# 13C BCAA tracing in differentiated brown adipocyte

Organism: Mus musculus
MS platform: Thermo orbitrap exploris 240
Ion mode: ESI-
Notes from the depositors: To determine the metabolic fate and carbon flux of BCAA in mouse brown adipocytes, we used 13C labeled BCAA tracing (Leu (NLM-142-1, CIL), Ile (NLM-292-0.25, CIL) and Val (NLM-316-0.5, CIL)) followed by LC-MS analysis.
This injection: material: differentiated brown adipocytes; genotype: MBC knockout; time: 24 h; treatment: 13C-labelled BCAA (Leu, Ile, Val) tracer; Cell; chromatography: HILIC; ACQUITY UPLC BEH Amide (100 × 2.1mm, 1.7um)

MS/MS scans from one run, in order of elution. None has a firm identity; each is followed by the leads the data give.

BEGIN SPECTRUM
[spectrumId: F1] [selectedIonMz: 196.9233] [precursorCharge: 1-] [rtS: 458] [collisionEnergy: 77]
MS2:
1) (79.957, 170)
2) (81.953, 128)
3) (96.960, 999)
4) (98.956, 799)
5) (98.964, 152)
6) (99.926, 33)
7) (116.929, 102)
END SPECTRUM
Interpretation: Likely inorganic or metal-containing ion. Estimated probability 0.80.

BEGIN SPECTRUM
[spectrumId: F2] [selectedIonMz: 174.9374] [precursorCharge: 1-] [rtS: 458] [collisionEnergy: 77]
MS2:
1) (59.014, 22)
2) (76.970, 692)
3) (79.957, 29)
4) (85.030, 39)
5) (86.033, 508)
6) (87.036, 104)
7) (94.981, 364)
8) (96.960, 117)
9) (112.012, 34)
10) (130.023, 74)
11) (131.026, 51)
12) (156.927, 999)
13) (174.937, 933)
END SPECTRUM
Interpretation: Likely inorganic or metal-containing ion. A better scan would help confirm this. Estimated probability 0.72.

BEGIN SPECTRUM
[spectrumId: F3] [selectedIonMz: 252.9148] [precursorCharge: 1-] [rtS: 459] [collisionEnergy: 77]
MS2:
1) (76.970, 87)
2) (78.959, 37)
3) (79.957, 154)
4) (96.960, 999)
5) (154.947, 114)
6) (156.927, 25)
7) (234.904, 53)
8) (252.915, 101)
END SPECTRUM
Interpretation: Likely inorganic or metal-containing ion. Estimated probability 0.80.

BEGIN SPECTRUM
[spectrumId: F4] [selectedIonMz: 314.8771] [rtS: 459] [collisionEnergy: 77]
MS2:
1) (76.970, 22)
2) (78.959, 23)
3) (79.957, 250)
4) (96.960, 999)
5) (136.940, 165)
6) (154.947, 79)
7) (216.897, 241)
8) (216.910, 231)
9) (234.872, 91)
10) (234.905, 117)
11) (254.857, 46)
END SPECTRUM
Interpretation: Likely inorganic or metal-containing ion. Estimated probability 0.80.

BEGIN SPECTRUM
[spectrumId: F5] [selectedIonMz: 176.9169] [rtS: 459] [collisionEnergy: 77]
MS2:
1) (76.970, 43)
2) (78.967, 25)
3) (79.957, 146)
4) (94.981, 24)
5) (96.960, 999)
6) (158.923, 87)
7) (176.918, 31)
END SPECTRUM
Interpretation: Likely inorganic or metal-containing ion. Estimated probability 0.80.

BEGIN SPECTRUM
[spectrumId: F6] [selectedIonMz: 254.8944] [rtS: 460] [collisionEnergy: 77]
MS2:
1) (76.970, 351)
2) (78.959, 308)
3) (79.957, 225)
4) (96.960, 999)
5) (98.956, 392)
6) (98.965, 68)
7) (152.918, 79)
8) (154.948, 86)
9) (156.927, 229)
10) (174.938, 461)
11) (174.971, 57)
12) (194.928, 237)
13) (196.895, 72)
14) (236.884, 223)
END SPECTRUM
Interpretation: Likely inorganic or metal-containing ion. Estimated probability 0.80. The spectrum may be mixed.

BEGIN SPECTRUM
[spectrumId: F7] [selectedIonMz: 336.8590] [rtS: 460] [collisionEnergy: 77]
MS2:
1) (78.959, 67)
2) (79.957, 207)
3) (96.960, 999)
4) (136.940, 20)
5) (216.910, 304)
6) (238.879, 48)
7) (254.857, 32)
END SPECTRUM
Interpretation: Likely inorganic or metal-containing ion. Estimated probability 0.80.

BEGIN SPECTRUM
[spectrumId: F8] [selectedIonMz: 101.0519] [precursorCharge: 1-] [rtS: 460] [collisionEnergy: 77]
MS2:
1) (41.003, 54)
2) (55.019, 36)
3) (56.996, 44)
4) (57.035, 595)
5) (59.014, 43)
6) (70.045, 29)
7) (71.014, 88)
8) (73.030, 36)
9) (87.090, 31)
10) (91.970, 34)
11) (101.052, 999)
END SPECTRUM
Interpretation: Ion formula probably C5H7O2-. What was isolated is the M+2 isotope of that ion. Estimated probability 0.64.

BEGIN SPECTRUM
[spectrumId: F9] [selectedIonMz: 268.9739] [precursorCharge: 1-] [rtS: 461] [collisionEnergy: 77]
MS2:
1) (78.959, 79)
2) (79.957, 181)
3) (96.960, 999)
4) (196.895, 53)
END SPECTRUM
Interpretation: Likely inorganic or metal-containing ion. Estimated probability 0.80.

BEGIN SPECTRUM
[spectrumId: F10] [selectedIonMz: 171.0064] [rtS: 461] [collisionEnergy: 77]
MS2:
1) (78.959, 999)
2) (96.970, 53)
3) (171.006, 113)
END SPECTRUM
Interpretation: Tentatively Glycerol 3-phosphate, O=P(O)(O)OCC(O)CO (C3H9O6P, [M-H]-). Estimated probability 0.53.
Annotated peaks: 171.006 C3H8O6P- precursor | 96.970 H2O4P- (loss of C3H6O2) | 78.959 O3P- (loss of C3H8O3)
Possible structures for C3H9O6P [M-H]- (probability): Glycerol 3-phosphate, O=P(O)(O)OCC(O)CO, p=0.53 | Glycerol 2-phosphate, O=P(O)(O)OC(CO)CO, p=0.23 | not listed, p=0.24

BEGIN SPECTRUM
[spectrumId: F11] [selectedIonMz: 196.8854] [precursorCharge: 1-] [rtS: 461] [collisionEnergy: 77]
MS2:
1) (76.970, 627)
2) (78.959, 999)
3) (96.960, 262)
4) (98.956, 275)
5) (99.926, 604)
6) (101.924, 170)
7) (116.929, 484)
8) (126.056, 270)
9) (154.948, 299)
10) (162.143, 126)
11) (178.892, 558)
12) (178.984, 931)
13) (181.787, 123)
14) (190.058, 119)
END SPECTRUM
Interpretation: Likely inorganic or metal-containing ion. Estimated probability 0.80. The spectrum may be mixed.

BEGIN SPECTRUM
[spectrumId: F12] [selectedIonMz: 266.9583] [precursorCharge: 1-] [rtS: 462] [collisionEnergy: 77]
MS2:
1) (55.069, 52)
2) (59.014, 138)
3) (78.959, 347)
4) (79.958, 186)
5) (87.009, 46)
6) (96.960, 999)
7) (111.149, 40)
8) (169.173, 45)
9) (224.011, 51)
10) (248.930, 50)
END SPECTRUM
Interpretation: Likely inorganic or metal-containing ion. Estimated probability 0.80.

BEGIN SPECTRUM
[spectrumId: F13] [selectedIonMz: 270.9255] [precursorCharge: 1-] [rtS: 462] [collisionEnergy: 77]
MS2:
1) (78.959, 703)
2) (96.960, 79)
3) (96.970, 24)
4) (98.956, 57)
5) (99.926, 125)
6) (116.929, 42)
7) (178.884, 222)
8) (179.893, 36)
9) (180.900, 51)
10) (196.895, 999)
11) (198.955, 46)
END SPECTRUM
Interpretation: Likely inorganic or metal-containing ion. Estimated probability 0.80. The spectrum may be mixed.

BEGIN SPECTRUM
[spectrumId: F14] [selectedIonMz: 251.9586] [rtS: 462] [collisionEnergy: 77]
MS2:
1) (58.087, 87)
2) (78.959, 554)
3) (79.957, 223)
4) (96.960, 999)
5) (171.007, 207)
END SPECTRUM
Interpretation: Likely inorganic or metal-containing ion. Estimated probability 0.80.

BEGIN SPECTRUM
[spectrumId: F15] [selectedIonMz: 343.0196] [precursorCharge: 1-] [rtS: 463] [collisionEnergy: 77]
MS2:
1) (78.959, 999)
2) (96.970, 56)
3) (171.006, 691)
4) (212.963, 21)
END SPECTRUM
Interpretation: Ion formula probably C6H17O12P2-. Estimated probability 0.86.
Annotated peaks: 171.006 C3H8O6P- | 96.970 H2O4P- | 78.959 O3P-

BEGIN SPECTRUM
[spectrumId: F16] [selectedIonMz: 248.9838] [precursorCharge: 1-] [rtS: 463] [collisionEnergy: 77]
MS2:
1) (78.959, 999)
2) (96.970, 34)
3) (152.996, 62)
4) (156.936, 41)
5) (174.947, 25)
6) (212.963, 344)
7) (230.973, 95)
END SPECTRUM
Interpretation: Likely inorganic or metal-containing ion. Estimated probability 0.80.

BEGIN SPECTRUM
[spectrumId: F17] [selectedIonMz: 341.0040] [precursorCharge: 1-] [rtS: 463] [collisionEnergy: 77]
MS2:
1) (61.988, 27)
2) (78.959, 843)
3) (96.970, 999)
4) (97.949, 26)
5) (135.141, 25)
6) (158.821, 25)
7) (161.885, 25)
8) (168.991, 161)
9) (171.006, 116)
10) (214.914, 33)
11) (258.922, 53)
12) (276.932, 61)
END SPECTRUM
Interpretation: Likely formula C6H16O12P2 ([M-H]-, ion C6H15O12P2-). Estimated probability 0.87.
Annotated peaks: 171.006 C3H8O6P- | 168.991 C3H6O6P- | 96.970 H2O4P- | 78.959 O3P-
Possible structures for C6H16O12P2 [M-H]- (probability): 1,6-di-o-phosphono-mannitol, O=P(O)(O)OCC(O)C(O)C(O)C(O)COP(=O)(O)O, p=0.14 | O=P(O)(O)OCC(O)C(O)C(O)C(O)C(O)P(=O)(O)O (in silico), p=0.07 | O=P(O)(O)OCC(O)C(O)C(O)(CO)COP(=O)(O)O (in silico), p=0.03 | not listed, p=0.76

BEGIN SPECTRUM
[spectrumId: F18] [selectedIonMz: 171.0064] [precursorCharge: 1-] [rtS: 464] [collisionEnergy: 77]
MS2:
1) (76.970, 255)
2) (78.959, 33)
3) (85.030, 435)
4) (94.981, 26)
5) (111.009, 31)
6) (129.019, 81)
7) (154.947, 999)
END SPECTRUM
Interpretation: Likely inorganic or metal-containing ion. Estimated probability 0.80.

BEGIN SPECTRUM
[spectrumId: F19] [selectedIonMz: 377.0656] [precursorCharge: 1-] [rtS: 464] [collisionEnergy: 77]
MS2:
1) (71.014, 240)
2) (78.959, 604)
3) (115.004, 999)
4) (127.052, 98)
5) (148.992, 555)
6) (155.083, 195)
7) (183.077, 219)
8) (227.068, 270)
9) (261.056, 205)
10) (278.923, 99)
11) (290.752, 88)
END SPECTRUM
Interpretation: Ion formula probably C13H17N2O9S-. Estimated probability 0.51.
Annotated peaks: 261.056 C9H13N2O5S- | 227.068 C9H11N2O5- | 183.077 C8H11N2O3- | 155.083 C7H11N2O2- | 148.992 C4H5O4S- | 127.052 C5H7N2O2- | 115.004 C4H3O4- | 71.014 C3H3O2-

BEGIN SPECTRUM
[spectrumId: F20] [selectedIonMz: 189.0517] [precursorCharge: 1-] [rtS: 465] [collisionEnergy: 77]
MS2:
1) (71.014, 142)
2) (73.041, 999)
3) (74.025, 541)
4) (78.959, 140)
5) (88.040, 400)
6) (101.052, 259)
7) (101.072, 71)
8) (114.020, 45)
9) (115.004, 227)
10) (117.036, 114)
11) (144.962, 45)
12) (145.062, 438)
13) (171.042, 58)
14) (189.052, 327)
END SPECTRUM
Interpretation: [M-H]- of C6H10N2O5; probably Glycyl-dl-aspartic acid, NCC(=O)NC(CC(=O)O)C(=O)O or a near isomer. Estimated probability 0.73.
Annotated peaks: 189.052 C6H9N2O5- precursor | 171.042 C6H7N2O4- (loss of H2O) | 145.062 C5H9N2O3- (loss of CO2) | 115.004 C4H3O4- (loss of C2H6N2O) | 114.020 C4H4NO3- (loss of C2H5NO2) | 101.072 C4H9N2O- (loss of C2O4) | 88.040 C3H6NO2- | 74.025 C2H4NO2- | 73.041 C2H5N2O- | 71.014 C3H3O2-
Possible structures for C6H10N2O5 [M-H]- (probability): Glycyl-dl-aspartic acid, NCC(=O)NC(CC(=O)O)C(=O)O, p=0.73 | not listed, p=0.27

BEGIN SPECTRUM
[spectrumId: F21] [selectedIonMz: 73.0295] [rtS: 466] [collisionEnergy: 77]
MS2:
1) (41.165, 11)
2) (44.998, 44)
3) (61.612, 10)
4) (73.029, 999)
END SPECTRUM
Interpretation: Likely formula C3H6O2 ([M-H]-, ion C3H5O2-). A better scan would help confirm this. Estimated probability 0.92.
Annotated peaks: 73.029 C3H5O2- precursor | 44.998 CHO2- (loss of C2H4)
Possible structures for C3H6O2 [M-H]- (probability): propionate, CCC(=O)O, p=0.38 | Hydroxyacetone, CC(=O)CO, p=0.06 | Methyl acetate, COC(C)=O, p=0.05 | not listed, p=0.51

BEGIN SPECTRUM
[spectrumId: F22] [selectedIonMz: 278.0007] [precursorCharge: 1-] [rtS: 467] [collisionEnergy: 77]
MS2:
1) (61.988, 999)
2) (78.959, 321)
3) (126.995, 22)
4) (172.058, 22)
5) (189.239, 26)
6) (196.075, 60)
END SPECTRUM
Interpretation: Ranked ion formulas (unconfirmed): C7H9N3O5PS-, score 0.62. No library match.

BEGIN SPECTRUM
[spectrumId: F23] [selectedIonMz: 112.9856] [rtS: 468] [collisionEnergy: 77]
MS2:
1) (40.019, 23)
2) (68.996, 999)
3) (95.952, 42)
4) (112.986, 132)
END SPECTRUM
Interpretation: Tentatively Trifluoroacetic acid, O=C(O)C(F)(F)F (C2HF3O2, [M-H]-). Estimated probability 0.60.
Annotated peaks: 112.986 C2F3O2- precursor | 68.996 CF3- (loss of CO2)
Possible structures for C2HF3O2 [M-H]- (probability): Trifluoroacetic acid, O=C(O)C(F)(F)F, p=0.60 | 2,2-difluoro-2-hydroxyacetyl fluoride, O=C(F)C(O)(F)F, p=0.07 | 3,3,4-trifluorodioxetane, FC1OOC1(F)F, p=0.04 | not listed, p=0.29

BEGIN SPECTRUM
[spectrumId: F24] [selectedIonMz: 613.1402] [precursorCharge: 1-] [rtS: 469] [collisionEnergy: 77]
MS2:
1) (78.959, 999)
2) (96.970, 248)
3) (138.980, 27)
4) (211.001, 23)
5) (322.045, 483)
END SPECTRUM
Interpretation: Likely CMP-N-acetyl-beta-neuraminate, CC(=O)NC1C(O)CC(OP(=O)(O)OCC2OC(n3ccc(N)nc3=O)C(O)C2O)(C(=O)O)OC1C(O)C(O)CO (C20H31N4O16P, [M-H]-). Estimated probability 0.76.
Annotated peaks: 322.045 C9H13N3O8P- (*OP(=O)(O)OCC1OC(n2ccc(N)nc2=O)C(O)C1O) | 96.970 H2O4P- dihydrogen phosphate | 78.959 O3P- metaphosphate
Possible structures for C20H31N4O16P [M-H]- (probability): CMP-N-acetyl-beta-neuraminate, CC(=O)NC1C(O)CC(OP(=O)(O)OCC2OC(n3ccc(N)nc3=O)C(O)C2O)(C(=O)O)OC1C(O)C(O)CO, p=0.76 | not listed, p=0.24

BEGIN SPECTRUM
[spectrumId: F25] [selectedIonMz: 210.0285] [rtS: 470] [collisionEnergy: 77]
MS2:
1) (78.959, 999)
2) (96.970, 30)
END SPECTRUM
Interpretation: Likely Phosphocreatine, CN(CC(=O)O)C(=N)NP(=O)(O)O (C4H10N3O5P, [M-H]-). Estimated probability 0.79.
Annotated peaks: 78.959 O3P- metaphosphate
Possible structures for C4H10N3O5P [M-H]- (probability): Phosphocreatine, CN(CC(=O)O)C(=N)NP(=O)(O)O, p=0.79 | CC(NC(=N)NP(=O)(O)O)C(=O)O (in silico), p=0.03 | not listed, p=0.18

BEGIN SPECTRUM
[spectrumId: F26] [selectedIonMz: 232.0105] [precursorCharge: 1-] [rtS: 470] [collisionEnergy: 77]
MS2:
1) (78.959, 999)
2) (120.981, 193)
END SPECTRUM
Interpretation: Likely Phosphocreatine, CN(CC(=O)O)C(=N)NP(=O)(O)O (C4H10N3O5P, [M+Na-2H]-). Another ion of the same compound would help confirm this. Estimated probability 0.80.
Annotated peaks: 78.959 O3P- metaphosphate

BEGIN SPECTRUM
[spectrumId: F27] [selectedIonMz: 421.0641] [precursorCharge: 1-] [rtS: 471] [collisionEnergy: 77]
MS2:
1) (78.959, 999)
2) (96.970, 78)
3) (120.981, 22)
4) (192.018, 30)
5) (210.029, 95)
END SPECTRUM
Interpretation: Likely inorganic or metal-containing ion. Estimated probability 0.80.

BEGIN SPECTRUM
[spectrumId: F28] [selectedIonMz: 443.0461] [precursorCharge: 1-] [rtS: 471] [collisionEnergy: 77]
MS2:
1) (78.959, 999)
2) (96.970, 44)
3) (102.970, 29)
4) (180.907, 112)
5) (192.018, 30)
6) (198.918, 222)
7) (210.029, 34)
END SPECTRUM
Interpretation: Likely inorganic or metal-containing ion. Estimated probability 0.80.

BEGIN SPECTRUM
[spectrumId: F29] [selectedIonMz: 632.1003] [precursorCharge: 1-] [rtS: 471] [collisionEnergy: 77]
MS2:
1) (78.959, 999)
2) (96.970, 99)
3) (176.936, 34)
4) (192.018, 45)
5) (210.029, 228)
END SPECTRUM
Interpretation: Likely inorganic or metal-containing ion. Estimated probability 0.80.
